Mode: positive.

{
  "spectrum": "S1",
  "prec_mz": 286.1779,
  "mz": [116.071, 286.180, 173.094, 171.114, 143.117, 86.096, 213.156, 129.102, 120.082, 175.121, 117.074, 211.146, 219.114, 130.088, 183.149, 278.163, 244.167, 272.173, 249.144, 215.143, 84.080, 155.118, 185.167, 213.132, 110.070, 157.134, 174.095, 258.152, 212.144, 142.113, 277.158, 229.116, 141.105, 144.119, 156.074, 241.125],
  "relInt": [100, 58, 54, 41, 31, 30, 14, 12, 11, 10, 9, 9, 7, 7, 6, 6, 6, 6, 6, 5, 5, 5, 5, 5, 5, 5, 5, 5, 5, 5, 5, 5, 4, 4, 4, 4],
  "label": ["C5H10NO2+ (C8H14N2O2 lost)", "precursor", "C7H13N2O3+ (C6H11NO lost)", "C8H15N2O2+ (C5H9NO2 lost)", "C7H15N2O+ (C6H9NO3 lost)", "C5H12N+", "", "C6H13N2O+ (C7H11NO3 lost)", "C8H10N+ (C5H14N2O4 lost)", "", "", "C11H19N2O2+ (C2H5NO2 lost)", "C12H15N2O2+ (CH9NO2 lost)", "C6H12NO2+ (C7H12N2O2 lost)", "C10H19N2O+ (C3H5NO3 lost)", "", "C11H22N3O3+ (C2H2O lost)", "", "", "", "C5H10N+", "C8H15N2O+ (C5H9NO3 lost)", "C10H21N2O+ (C3H3NO3 lost)", "", "C5H8N3+ (C8H16O4 lost)", "C8H17N2O+ (C5H7NO3 lost)", "", "", "", "", "", "", "", "", "", ""]
}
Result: Ion C13H24N3O4+, likely [M+H]+ of C13H23N3O4; structure open. Observed at 115 s.

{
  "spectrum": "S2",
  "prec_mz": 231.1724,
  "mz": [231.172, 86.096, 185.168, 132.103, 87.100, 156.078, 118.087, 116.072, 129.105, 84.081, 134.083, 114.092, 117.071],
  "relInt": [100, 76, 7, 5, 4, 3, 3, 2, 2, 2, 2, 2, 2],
  "label": ["precursor", "C5H12N+ (C6H11NO3 lost)", "", "C6H14NO2+ (C5H9NO lost)", "", "", "", "", "", "", "", "", ""]
}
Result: Ion C11H23N2O3+, likely [M+H]+ of C11H22N2O3; structure open. Likely class: Carboxylic acids and derivatives. Observed at 116 s.
Candidates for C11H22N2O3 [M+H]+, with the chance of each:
- CCCCNCC(=O)NC(C(=O)O)C(C)C (0.30)
- Leucylvaline, CC(C)CC(N)C(=O)NC(C(=O)O)C(C)C (0.12)
- H-Ile-Val-OH, CCC(C)C(N)C(=O)NC(C(=O)O)C(C)C (0.07)
- Valylleucine, CC(C)CC(NC(=O)C(N)C(C)C)C(=O)O (0.04)
- none of these (0.47)

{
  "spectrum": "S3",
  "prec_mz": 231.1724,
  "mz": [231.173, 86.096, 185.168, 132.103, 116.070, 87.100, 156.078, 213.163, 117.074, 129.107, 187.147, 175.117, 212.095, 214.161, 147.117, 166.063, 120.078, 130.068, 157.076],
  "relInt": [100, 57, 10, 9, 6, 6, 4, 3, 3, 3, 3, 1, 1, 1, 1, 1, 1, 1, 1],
  "label": ["precursor", "C5H12N+ (C6H11NO3 lost)", "C10H21N2O+ (CH2O2 lost)", "C6H14NO2+ (C5H9NO lost)", "C5H10NO2+ (C6H13NO lost)", "", "", "", "", "", "C9H19N2O2+ (C2H4O lost)", "", "", "", "", "", "", "", ""]
}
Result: Ion C11H23N2O3+, likely [M+H]+ of C11H22N2O3; structure open. Likely class: Carboxylic acids and derivatives. Observed at 117 s.
Candidates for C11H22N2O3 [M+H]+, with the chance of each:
- CCCCNCC(=O)NC(C(=O)O)C(C)C (0.30)
- Leucylvaline, CC(C)CC(N)C(=O)NC(C(=O)O)C(C)C (0.12)
- H-Ile-Val-OH, CCC(C)C(N)C(=O)NC(C(=O)O)C(C)C (0.07)
- Valylleucine, CC(C)CC(NC(=O)C(N)C(C)C)C(=O)O (0.04)
- none of these (0.47)

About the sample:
Source: Mus musculus
Instrument: maXis
Preparation in this study: Feces extracted with ethanol-water (9:1), sulfadimethoxine internal standard; reverse-phase C18 LC-MS, ESI positive, maXis Impact HD.
Strain: C57Bl/6
Extract: ethanol-water (9:1)
Health: SI, NASH, obese
Treatment: high-fat diet
Method: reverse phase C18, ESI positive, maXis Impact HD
Material: feces
Antibiotics: none
Time: 11 months
Project: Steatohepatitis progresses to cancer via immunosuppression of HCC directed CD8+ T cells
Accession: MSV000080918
